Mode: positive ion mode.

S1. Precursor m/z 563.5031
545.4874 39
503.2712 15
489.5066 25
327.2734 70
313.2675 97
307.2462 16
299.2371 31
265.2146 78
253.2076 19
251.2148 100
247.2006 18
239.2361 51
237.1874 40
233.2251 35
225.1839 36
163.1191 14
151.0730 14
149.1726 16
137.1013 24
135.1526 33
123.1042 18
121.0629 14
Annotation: Ion formula probably C36H67O4+. tR 23.0 min.

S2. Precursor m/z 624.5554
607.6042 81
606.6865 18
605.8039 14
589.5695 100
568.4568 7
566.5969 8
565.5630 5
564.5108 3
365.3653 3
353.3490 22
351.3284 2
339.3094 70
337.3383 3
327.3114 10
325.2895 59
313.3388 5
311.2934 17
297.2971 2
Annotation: Ion formula probably C38H74NO5+. Some main peaks are unassigned, so the spectrum may be mixed. tR 23.1 min.

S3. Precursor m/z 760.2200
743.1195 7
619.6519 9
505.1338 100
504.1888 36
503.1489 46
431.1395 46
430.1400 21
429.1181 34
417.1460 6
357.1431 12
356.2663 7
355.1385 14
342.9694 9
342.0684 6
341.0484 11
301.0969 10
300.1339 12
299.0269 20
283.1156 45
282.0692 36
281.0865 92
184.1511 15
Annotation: Likely siloxane background ion. This scan alone may not settle the call. tR 22.9 min.

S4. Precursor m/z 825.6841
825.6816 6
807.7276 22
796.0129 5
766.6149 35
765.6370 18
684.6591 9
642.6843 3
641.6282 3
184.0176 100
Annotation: Ion formula probably C48H94N2O6P+. This scan alone may not settle the call. tR 23.0 min.

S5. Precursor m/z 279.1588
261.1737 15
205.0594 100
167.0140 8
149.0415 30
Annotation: The ion is C16H23O4+. This scan alone may not settle the call. Some main peaks are unassigned, so the spectrum may be mixed. tR 23.1 min.

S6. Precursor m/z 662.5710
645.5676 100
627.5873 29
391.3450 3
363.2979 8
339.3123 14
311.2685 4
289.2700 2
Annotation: Ion formula probably C41H76NO5+. tR 23.0 min.

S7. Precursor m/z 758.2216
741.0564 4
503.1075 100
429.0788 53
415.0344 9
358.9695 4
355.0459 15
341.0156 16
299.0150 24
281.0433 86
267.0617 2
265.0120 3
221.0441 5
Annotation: Likely siloxane background ion. This scan alone may not settle the call. tR 22.9 min.

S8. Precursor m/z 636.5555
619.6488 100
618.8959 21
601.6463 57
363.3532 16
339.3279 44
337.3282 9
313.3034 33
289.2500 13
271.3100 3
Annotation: Ion formula probably C39H74NO5+. This scan alone may not settle the call. Some main peaks are unassigned, so the spectrum may be mixed. tR 23.0 min.

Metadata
Organism: Homo sapiens
MS platform: LTQ Orbitrap Velos
Preparation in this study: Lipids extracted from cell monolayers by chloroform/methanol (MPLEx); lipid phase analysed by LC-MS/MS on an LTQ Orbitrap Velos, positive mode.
Sample metadata: extract: chloroform/methanol lipid phase (MPLEx); method: lipidomics LC-MS/MS positive mode, LTQ Orbitrap Velos; treatment: Ebola virus infection; material: hepatocarcinoma cell line cells; time: 48 h
Dataset: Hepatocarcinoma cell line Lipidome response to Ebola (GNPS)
